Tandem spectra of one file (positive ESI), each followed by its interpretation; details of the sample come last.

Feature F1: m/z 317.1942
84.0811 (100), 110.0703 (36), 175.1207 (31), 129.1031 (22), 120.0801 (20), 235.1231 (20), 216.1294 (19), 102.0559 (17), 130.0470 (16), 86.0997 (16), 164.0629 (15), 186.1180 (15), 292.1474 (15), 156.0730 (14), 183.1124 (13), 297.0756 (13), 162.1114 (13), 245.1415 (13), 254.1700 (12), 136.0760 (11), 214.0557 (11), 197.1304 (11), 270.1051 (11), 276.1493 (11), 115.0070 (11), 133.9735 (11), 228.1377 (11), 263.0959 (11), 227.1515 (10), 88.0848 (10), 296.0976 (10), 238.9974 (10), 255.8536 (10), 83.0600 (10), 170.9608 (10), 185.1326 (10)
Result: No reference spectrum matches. No formula scored well. By mass alone: 136.0760 C8H10NO+, 129.1031 C6H13N2O+, 120.0801 C8H10N+, 110.0703 C5H8N3+, 84.0811 C5H10N+, 83.0600 C4H7N2+. RT = 129 s

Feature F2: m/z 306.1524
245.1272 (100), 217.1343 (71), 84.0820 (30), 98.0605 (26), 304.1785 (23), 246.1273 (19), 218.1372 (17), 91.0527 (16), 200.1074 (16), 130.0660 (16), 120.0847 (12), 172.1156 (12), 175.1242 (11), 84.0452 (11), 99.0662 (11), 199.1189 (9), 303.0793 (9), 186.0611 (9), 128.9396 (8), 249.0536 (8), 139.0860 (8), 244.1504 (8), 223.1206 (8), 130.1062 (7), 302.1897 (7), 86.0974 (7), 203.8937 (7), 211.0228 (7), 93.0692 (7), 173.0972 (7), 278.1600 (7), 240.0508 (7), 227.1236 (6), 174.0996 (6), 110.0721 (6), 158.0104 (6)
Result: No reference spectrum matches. No formula scored well. By mass alone: 130.0660 C9H8N+, 98.0605 C5H8NO+, 93.0692 C7H9+, 86.0974 C5H12N+, 84.0452 C4H6NO+. RT = 123 s

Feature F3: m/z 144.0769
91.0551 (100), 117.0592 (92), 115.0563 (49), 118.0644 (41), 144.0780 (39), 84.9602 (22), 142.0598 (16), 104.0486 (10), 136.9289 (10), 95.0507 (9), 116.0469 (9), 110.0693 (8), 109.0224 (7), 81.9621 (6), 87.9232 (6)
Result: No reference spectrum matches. No formula scored well. RT = 124 s

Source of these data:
MS platform: maXis
Study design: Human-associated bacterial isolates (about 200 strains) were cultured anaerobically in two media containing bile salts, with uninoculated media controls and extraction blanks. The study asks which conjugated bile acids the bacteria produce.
Strain: Propionibacterium acnes HL002PA1
Time: 72 h anaerobic incubation
Run type: medium control
Medium: fecal culture medium with bile salts
Method: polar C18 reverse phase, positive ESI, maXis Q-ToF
Extract: methanol
Dataset: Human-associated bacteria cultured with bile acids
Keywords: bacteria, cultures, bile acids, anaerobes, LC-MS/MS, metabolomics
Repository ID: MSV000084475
